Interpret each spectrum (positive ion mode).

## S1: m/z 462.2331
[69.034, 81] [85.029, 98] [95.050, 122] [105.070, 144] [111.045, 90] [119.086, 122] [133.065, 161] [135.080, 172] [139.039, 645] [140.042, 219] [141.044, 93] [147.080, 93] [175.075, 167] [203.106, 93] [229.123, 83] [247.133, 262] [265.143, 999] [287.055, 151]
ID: Likely dihydrophaseic acid 4-O-glucoside, CC(C=CC1(O)C2(C)COC1(C)CC(OC1OC(CO)C(O)C(O)C1O)C2)=CC(=O)O or a close isomer (C21H32O10, [M+NH4]+). Likely class: Prenol lipids. CE 27.5.
Peak assignments: m/z 69.034 C4H5O+ | m/z 85.029 C4H5O2+ | m/z 95.050 C6H7O+ | m/z 105.070 C8H9+ | m/z 111.045 C6H7O2+ | m/z 119.086 C9H11+ | m/z 133.065 C9H9O+ | m/z 135.080 C9H11O+ | m/z 139.039 C7H7O3+ | m/z 147.080 C10H11O+ | m/z 175.075 C11H11O2+ | m/z 203.106 C13H15O2+ | m/z 229.123 C15H17O2+ | m/z 247.133 C15H19O3+ | m/z 265.143 C15H21O4+ (loss of C6H15NO6)
Candidates for C21H32O10 [M+NH4]+, with the chance of each: dihydrophaseic acid 4-O-glucoside, CC(C=CC1(O)C2(C)COC1(C)CC(OC1OC(CO)C(O)C(O)C1O)C2)=CC(=O)O 0.79 | CC1C2(OC3OC(CO)C(O)C(O)C3O)CC34CC(=O)OC3(CC(O)C4C)C1(C)CO2 0.06 | not listed 0.15

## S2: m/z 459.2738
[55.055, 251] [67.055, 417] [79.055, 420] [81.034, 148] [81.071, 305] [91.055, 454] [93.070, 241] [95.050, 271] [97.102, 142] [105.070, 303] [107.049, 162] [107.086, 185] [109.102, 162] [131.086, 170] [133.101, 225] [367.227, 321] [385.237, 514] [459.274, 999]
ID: Likely formula C27H38O6 ([M+H]+, ion C27H39O6+). CE 27.5.
Peak assignments: m/z 55.055 C4H7+ | m/z 67.055 C5H7+ | m/z 79.055 C6H7+ | m/z 81.034 C5H5O+ | m/z 81.071 C6H9+ | m/z 91.055 C7H7+ | m/z 93.070 C7H9+ | m/z 95.050 C6H7O+ | m/z 97.102 C7H13+ | m/z 105.070 C8H9+ | m/z 107.049 C7H7O+ | m/z 107.086 C8H11+ | m/z 109.102 C8H13+ | m/z 131.086 C10H11+ | m/z 133.101 C10H13+ | m/z 367.227 C24H31O3+ (loss of C3H8O3) | m/z 385.237 C24H33O4+ (loss of C3H6O2) | m/z 459.274 C27H39O6+ (precursor)

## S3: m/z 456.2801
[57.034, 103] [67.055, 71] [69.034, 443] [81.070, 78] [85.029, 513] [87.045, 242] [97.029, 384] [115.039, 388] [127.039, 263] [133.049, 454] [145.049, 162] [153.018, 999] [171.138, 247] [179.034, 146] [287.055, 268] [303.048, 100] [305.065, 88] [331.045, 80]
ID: Ion formula probably C20H42NO10+. CE 27.5.
Peak assignments: m/z 57.034 C3H5O+ | m/z 67.055 C5H7+ | m/z 69.034 C4H5O+ | m/z 81.070 C6H9+ | m/z 85.029 C4H5O2+ | m/z 87.045 C4H7O2+ | m/z 97.029 C5H5O2+ | m/z 115.039 C5H7O3+ | m/z 127.039 C6H7O3+ | m/z 133.049 C5H9O4+ | m/z 145.049 C6H9O4+ | m/z 153.018 C7H5O4+ | m/z 171.138 C10H19O2+ | m/z 179.034 C9H7O4+
Candidates for C20H38O10 [M+NH4]+, with the chance of each: CCCCCCCCOC1OC(COC2OC(C)C(O)C(O)C2O)C(O)C(O)C1O 0.08 | CCCCCCCCOC1OC(COC2OC(CO)C(O)CC2O)C(O)C(O)C1O 0.07 | CCCCCCCCOC1OC(COC2CC(O)C(O)C(CO)O2)C(O)C(O)C1O 0.04 | not listed 0.81

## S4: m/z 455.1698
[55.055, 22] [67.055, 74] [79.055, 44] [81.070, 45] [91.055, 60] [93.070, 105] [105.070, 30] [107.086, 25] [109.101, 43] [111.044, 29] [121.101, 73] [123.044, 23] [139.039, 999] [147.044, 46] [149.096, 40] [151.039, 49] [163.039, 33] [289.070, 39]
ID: Ion formula probably C25H27O8+. CE 27.5.
Peak assignments: m/z 67.055 C5H7+ | m/z 79.055 C6H7+ | m/z 81.070 C6H9+ | m/z 91.055 C7H7+ | m/z 93.070 C7H9+ | m/z 109.101 C8H13+ | m/z 121.101 C9H13+ | m/z 139.039 C7H7O3+ | m/z 147.044 C9H7O2+ | m/z 149.096 C10H13O+ | m/z 151.039 C8H7O3+

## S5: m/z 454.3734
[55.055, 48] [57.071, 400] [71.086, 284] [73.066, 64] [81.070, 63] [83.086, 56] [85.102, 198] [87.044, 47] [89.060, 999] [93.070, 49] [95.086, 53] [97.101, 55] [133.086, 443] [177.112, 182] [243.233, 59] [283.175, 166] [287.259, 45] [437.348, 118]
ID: Tentatively CCCCCCCCCCCOCCOCCOCCOCCOCCOCCO or a related isomer (C23H48O7, [M+NH4]+). Likely class: Organooxygen compounds. CE 27.5.
Peak assignments: m/z 55.055 C4H7+ | m/z 57.071 C4H9+ | m/z 71.086 C5H11+ | m/z 73.066 C4H9O+ | m/z 81.070 C6H9+ | m/z 83.086 C6H11+ | m/z 85.102 C6H13+ | m/z 87.044 C4H7O2+ | m/z 89.060 C4H9O2+ | m/z 93.070 C7H9+ | m/z 95.086 C7H11+ | m/z 97.101 C7H13+ | m/z 133.086 C6H13O3+ | m/z 177.112 C8H17O4+ | m/z 243.233 C15H31O2+ | m/z 283.175 C12H27O7+ (loss of C11H25N) | m/z 437.348 C23H49O7+ (loss of NH3)
Candidates for C23H48O7 [M+NH4]+, with the chance of each: CCCCCCCCCCCOCCOCCOCCOCCOCCOCCO 0.65 | not listed 0.35

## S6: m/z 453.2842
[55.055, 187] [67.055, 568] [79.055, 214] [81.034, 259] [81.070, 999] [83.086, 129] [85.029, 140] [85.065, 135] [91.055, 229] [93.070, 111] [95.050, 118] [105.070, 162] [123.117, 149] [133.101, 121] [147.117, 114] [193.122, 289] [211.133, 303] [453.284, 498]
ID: Ion formula probably C25H41O7+. CE 27.5.
Peak assignments: m/z 55.055 C4H7+ | m/z 67.055 C5H7+ | m/z 79.055 C6H7+ | m/z 81.034 C5H5O+ | m/z 81.070 C6H9+ | m/z 83.086 C6H11+ | m/z 85.029 C4H5O2+ | m/z 85.065 C5H9O+ | m/z 91.055 C7H7+ | m/z 93.070 C7H9+ | m/z 95.050 C6H7O+ | m/z 105.070 C8H9+ | m/z 123.117 C9H15+ | m/z 133.101 C10H13+ | m/z 147.117 C11H15+ | m/z 193.122 C12H17O2+ | m/z 211.133 C12H19O3+ | m/z 453.284 C25H41O7+ (precursor)

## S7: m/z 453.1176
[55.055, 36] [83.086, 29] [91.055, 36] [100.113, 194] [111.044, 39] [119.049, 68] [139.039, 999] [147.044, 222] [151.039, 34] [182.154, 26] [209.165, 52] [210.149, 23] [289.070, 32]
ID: Tentatively Epigallocatechin 3-O-p-coumarate, O=C(C=Cc1ccc(O)cc1)OC1Cc2c(O)cc(O)cc2OC1c1cc(O)c(O)c(O)c1 or a related isomer (C24H20O9, [M+H]+). Likely class: Flavonoids. CE 27.5.
Peak assignments: m/z 119.049 C8H7O+ | m/z 139.039 C7H7O3+ | m/z 147.044 C9H7O2+
Candidates for C24H20O9 [M+H]+, with the chance of each: Epigallocatechin 3-O-p-coumarate, O=C(C=Cc1ccc(O)cc1)OC1Cc2c(O)cc(O)cc2OC1c1cc(O)c(O)c(O)c1 0.38 | not listed 0.62

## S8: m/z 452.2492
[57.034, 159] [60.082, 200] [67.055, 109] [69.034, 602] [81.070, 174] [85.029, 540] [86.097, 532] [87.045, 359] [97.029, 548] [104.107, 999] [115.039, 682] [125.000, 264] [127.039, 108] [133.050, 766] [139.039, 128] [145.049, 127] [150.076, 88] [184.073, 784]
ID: Low-mass fragments fit 150.076 C5H12NO4+, 145.049 C6H9O4+, 139.039 C7H7O3+, 133.050 C5H9O4+, 127.039 C6H7O3+, 115.039 C5H7O3+, 104.107 C5H14NO+, 97.029 C5H5O2+, 86.097 C5H12N+. Possible markers: 104.107 (choline). Formula: undetermined. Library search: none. CE 27.5.

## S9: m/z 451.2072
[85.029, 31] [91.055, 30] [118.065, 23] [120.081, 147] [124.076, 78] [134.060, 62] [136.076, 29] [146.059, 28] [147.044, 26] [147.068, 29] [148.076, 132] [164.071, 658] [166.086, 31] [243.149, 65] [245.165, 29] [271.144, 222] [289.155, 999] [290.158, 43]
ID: Ion formula probably C22H31N2O8+. CE 27.5.
Peak assignments: m/z 120.081 C8H10N+ | m/z 124.076 C7H10NO+ | m/z 134.060 C8H8NO+ | m/z 148.076 C9H10NO+ | m/z 164.071 C9H10NO2+ | m/z 243.149 C15H19N2O+ | m/z 271.144 C16H19N2O2+ (loss of C6H12O6) | m/z 289.155 C16H21N2O3+ (loss of C6H10O5)

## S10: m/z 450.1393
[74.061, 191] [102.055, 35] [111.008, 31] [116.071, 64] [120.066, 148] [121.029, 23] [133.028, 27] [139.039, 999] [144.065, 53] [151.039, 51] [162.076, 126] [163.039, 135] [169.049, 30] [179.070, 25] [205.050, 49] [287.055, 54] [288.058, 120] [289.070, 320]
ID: Likely formula C21H23NO10 ([M+H]+, ion C21H24NO10+). CE 27.5.
Peak assignments: m/z 74.061 C3H8NO+ | m/z 116.071 C5H10NO2+ | m/z 120.066 C4H10NO3+ | m/z 139.039 C7H7O3+ | m/z 144.065 C6H10NO3+ | m/z 151.039 C8H7O3+ | m/z 162.076 C6H12NO4+ | m/z 163.039 C9H7O3+ | m/z 205.050 C11H9O4+ | m/z 287.055 C15H11O6+ (loss of C6H13NO4) | m/z 289.070 C15H13O6+ (loss of C6H11NO4)

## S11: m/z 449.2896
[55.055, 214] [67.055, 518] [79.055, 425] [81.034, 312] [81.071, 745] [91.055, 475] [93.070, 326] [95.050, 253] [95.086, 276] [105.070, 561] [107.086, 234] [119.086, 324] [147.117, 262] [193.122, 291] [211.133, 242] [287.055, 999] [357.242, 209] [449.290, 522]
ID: Composition C26H41O6+; not identified further. CE 27.5.
Peak assignments: m/z 55.055 C4H7+ | m/z 67.055 C5H7+ | m/z 79.055 C6H7+ | m/z 81.034 C5H5O+ | m/z 81.071 C6H9+ | m/z 91.055 C7H7+ | m/z 93.070 C7H9+ | m/z 95.050 C6H7O+ | m/z 95.086 C7H11+ | m/z 105.070 C8H9+ | m/z 107.086 C8H11+ | m/z 119.086 C9H11+ | m/z 147.117 C11H15+ | m/z 193.122 C12H17O2+ | m/z 211.133 C12H19O3+ | m/z 357.242 C23H33O3+ (loss of C3H8O3) | m/z 449.290 C26H41O6+ (precursor)

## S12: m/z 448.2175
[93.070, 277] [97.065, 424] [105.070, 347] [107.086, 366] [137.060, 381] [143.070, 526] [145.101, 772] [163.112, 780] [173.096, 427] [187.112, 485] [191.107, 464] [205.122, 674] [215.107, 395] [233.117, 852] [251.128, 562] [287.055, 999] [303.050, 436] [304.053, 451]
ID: Likely formula C20H30O10 ([M+NH4]+, ion C20H34NO10+). CE 27.5.
Peak assignments: m/z 93.070 C7H9+ | m/z 97.065 C6H9O+ | m/z 105.070 C8H9+ | m/z 107.086 C8H11+ | m/z 137.060 C8H9O2+ | m/z 143.070 C7H11O3+ | m/z 145.101 C11H13+ | m/z 163.112 C11H15O+ | m/z 173.096 C12H13O+ | m/z 187.112 C13H15O+ | m/z 191.107 C12H15O2+ | m/z 205.122 C13H17O2+ | m/z 215.107 C14H15O2+ | m/z 233.117 C14H17O3+ | m/z 251.128 C14H19O4+ (loss of C6H15NO6)
Candidates for C20H30O10 [M+NH4]+, with the chance of each: CC(C=CC(=O)O)=CC=CCC(OC1OC(CO)C(O)C(O)C1O)C(C)CC(=O)O 0.44 | not listed 0.56

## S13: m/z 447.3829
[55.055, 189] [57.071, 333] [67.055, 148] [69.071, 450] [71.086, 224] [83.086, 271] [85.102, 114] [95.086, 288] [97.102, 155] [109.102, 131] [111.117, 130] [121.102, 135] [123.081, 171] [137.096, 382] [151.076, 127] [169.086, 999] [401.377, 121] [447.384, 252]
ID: Ion formula probably C29H51O3+. The call may need more than this one scan. CE 27.5.
Peak assignments: m/z 55.055 C4H7+ | m/z 57.071 C4H9+ | m/z 67.055 C5H7+ | m/z 69.071 C5H9+ | m/z 71.086 C5H11+ | m/z 83.086 C6H11+ | m/z 85.102 C6H13+ | m/z 95.086 C7H11+ | m/z 97.102 C7H13+ | m/z 109.102 C8H13+ | m/z 111.117 C8H15+ | m/z 121.102 C9H13+ | m/z 123.081 C8H11O+ | m/z 137.096 C9H13O+ | m/z 151.076 C9H11O2+ | m/z 169.086 C9H13O3+ | m/z 401.377 C28H49O+ (loss of CH2O2) | m/z 447.384 C29H51O3+ (precursor)
Candidates for C29H50O3 [M+H]+, with the chance of each: CC1=C(C)C(=O)C2(CCC(C)CCCC(C)CCCC(C)CCCC(C)C)OC2(C)C1=O 0.13 | CC1=C(C)C2=C(CCC(C)(CCCC(C)CCCC(C)CCCC(C)C)O2)C(C)(O)C1=O 0.08 | CC1=C(C)C(C)(O)C(=O)C2=C1OC(C)(CCCC(C)CCCC(C)CCCC(C)C)CC2 0.05 | not listed 0.74

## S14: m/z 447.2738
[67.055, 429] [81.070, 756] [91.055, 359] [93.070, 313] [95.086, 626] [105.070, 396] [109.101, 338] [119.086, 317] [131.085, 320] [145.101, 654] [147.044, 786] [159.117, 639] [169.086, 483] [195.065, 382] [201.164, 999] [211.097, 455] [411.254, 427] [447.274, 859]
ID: Ion formula probably C26H39O6+. CE 27.5.
Peak assignments: m/z 67.055 C5H7+ | m/z 81.070 C6H9+ | m/z 91.055 C7H7+ | m/z 93.070 C7H9+ | m/z 95.086 C7H11+ | m/z 105.070 C8H9+ | m/z 109.101 C8H13+ | m/z 119.086 C9H11+ | m/z 131.085 C10H11+ | m/z 145.101 C11H13+ | m/z 147.044 C9H7O2+ | m/z 159.117 C12H15+ | m/z 169.086 C9H13O3+ | m/z 195.065 C10H11O4+ | m/z 201.164 C15H21+ | m/z 211.097 C11H15O4+ | m/z 411.254 C26H35O4+ (loss of 2 H2O) | m/z 447.274 C26H39O6+ (precursor)

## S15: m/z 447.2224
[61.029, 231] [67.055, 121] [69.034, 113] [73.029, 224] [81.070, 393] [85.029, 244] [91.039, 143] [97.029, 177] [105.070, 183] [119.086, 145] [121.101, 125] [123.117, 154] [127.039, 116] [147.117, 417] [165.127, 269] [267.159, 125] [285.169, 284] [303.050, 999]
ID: Composition C21H35O10+; not identified further. CE 27.5.
Peak assignments: m/z 61.029 C2H5O2+ | m/z 67.055 C5H7+ | m/z 69.034 C4H5O+ | m/z 73.029 C3H5O2+ | m/z 81.070 C6H9+ | m/z 85.029 C4H5O2+ | m/z 91.039 C3H7O3+ | m/z 97.029 C5H5O2+ | m/z 105.070 C8H9+ | m/z 119.086 C9H11+ | m/z 121.101 C9H13+ | m/z 123.117 C9H15+ | m/z 127.039 C6H7O3+ | m/z 147.117 C11H15+ | m/z 165.127 C11H17O+ | m/z 267.159 C15H23O4+ (loss of C6H12O6) | m/z 285.169 C15H25O5+ (loss of C6H10O5)

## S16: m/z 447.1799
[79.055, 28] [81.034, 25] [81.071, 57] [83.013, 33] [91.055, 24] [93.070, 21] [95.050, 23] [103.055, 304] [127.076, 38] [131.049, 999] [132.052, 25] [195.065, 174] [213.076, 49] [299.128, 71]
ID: Likely formula C27H26O6 ([M+H]+, ion C27H27O6+). CE 27.5.
Peak assignments: m/z 81.071 C6H9+ | m/z 103.055 C8H7+ | m/z 131.049 C9H7O+ | m/z 195.065 C10H11O4+ | m/z 213.076 C10H13O5+ | m/z 299.128 C18H19O4+ (loss of C9H8O2)

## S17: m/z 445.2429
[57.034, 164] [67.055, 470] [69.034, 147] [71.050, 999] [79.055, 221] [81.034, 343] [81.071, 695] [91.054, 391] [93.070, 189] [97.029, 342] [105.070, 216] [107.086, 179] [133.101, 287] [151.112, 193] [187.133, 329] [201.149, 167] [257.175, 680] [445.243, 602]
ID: Low-mass fragments fit 151.112 C10H15O+, 133.101 C10H13+, 107.086 C8H11+, 105.070 C8H9+, 97.029 C5H5O2+, 93.070 C7H9+, 91.054 C7H7+. Possible markers: 91.054 (benzyl or tropylium). Formula: undetermined. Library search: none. CE 27.5.

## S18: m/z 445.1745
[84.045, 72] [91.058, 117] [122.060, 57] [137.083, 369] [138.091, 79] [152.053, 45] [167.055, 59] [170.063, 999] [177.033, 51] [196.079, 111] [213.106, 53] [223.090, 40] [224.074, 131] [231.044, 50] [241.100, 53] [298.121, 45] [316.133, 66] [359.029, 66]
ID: Likely formula C18H28N4O7S ([M+H]+, ion C18H29N4O7S+). CE 27.5.
Peak assignments: m/z 84.045 C4H6NO+ | m/z 91.058 C4H11S+ | m/z 122.060 C7H8NO+ | m/z 137.083 C8H11NO+• | m/z 138.091 C8H12NO+ | m/z 152.053 C8H10NS+ | m/z 167.055 C5H11O6+ | m/z 170.063 C8H12NOS+ | m/z 196.079 C10H14NOS+ | m/z 213.106 C10H17N2OS+ | m/z 223.090 C11H15N2OS+ | m/z 224.074 C11H14NO2S+ | m/z 241.100 C11H17N2O2S+ | m/z 298.121 C13H20N3O3S+ (loss of C5H9NO4) | m/z 316.133 C13H22N3O4S+ (loss of C5H7NO3)
Candidates for C18H28N4O7S [M+H]+, with the chance of each: NC(CCC(=O)NC(CSC1CCN2CC=C(CO)C12)C(=O)NCC(=O)O)C(=O)O 0.20 | not listed 0.80

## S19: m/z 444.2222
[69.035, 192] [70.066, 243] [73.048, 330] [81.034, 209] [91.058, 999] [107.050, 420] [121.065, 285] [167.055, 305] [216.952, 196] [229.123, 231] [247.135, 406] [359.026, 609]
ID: Low-mass fragments fit 121.065 C8H9O+, 107.050 C7H7O+. Formula: undetermined. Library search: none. CE 27.5.

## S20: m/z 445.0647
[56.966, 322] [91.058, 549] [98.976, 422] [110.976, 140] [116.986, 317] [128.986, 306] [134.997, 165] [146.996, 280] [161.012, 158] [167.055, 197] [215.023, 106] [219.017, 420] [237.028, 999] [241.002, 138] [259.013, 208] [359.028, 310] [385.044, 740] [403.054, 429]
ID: Losses from the precursor: C2H2O to 403.054, C2H4O2 to 385.044. Formula: undetermined. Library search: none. CE 27.5.

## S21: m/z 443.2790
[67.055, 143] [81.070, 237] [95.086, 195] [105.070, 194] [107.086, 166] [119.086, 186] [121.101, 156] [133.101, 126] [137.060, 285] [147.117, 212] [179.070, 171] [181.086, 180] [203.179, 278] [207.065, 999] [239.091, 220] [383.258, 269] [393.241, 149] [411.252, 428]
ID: Ion formula probably C27H39O5+. CE 27.5.
Peak assignments: m/z 67.055 C5H7+ | m/z 81.070 C6H9+ | m/z 95.086 C7H11+ | m/z 105.070 C8H9+ | m/z 107.086 C8H11+ | m/z 119.086 C9H11+ | m/z 121.101 C9H13+ | m/z 133.101 C10H13+ | m/z 137.060 C8H9O2+ | m/z 147.117 C11H15+ | m/z 179.070 C10H11O3+ | m/z 181.086 C10H13O3+ | m/z 203.179 C15H23+ | m/z 207.065 C11H11O4+ | m/z 239.091 C12H15O5+ | m/z 383.258 C25H35O3+ (loss of C2H4O2)

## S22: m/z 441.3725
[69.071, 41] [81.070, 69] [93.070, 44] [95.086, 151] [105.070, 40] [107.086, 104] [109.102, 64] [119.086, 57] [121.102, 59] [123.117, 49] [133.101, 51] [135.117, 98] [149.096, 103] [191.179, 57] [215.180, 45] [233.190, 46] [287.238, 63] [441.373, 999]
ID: Likely formula C30H48O2 ([M+H]+, ion C30H49O2+). Likely class: Prenol lipids. CE 27.5.
Peak assignments: m/z 69.071 C5H9+ | m/z 81.070 C6H9+ | m/z 93.070 C7H9+ | m/z 95.086 C7H11+ | m/z 105.070 C8H9+ | m/z 107.086 C8H11+ | m/z 109.102 C8H13+ | m/z 119.086 C9H11+ | m/z 121.102 C9H13+ | m/z 123.117 C9H15+ | m/z 133.101 C10H13+ | m/z 135.117 C10H15+ | m/z 149.096 C10H13O+ | m/z 191.179 C14H23+ | m/z 215.180 C16H23+ | m/z 233.190 C16H25O+ | m/z 441.373 C30H49O2+ (precursor)
Candidates for C30H48O2 [M+H]+, with the chance of each: allobetulone, CC1(C)CCC23CCC4(C)C(CCC5C6(C)CCC(=O)C(C)(C)C6CCC54C)C2C1OC3 0.08 | Canophyllal, CC1C(=O)CCC2C1(C)CCC1C2(C)CCC2(C)C3CC(C)(C)CCC3(C=O)CCC12C 0.06 | not listed 0.86

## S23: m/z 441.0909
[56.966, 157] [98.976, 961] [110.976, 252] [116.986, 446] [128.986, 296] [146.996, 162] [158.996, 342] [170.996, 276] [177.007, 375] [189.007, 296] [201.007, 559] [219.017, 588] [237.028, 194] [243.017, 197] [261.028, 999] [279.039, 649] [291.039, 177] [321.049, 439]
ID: Reads as metal adduct ion. CE 27.5.

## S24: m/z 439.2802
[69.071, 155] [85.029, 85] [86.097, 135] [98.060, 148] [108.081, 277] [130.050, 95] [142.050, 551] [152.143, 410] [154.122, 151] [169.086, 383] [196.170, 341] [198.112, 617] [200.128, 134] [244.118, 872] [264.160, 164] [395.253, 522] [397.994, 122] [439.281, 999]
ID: Formula candidates: C23H39N2O6+, score 0.61. If C23H39N2O6+: assigned ions: 264.160 C15H22NO3+, 244.118 C11H18NO5+, 200.128 C10H18NO3+, 198.112 C10H16NO3+, 196.170 C12H22NO+, 169.086 C9H13O3+, 154.122 C9H16NO+, 152.143 C10H18N+, 142.050 C6H8NO3+, 130.050 C5H8NO3+, 108.081 C7H10N+, 98.060 C5H8NO+, 86.097 C5H12N+, 85.029 C4H5O2+, 69.071 C5H9+. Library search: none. CE 27.5.

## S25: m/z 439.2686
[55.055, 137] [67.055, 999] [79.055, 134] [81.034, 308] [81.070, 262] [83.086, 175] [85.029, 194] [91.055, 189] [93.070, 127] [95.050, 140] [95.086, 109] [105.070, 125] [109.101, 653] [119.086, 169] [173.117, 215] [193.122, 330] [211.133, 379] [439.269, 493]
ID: Likely formula C24H38O7 ([M+H]+, ion C24H39O7+). CE 27.5.
Peak assignments: m/z 55.055 C4H7+ | m/z 67.055 C5H7+ | m/z 79.055 C6H7+ | m/z 81.034 C5H5O+ | m/z 81.070 C6H9+ | m/z 83.086 C6H11+ | m/z 85.029 C4H5O2+ | m/z 91.055 C7H7+ | m/z 93.070 C7H9+ | m/z 95.050 C6H7O+ | m/z 95.086 C7H11+ | m/z 105.070 C8H9+ | m/z 109.101 C8H13+ | m/z 119.086 C9H11+ | m/z 173.117 C9H17O3+ | m/z 193.122 C12H17O2+ | m/z 211.133 C12H19O3+ | m/z 439.269 C24H39O7+ (precursor)

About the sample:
Study organism: Morella rubra
Mass spectrometer: Q Exactive
Dataset: Reference metabolome of Morella rubra, several tissues, redundant spectra removed
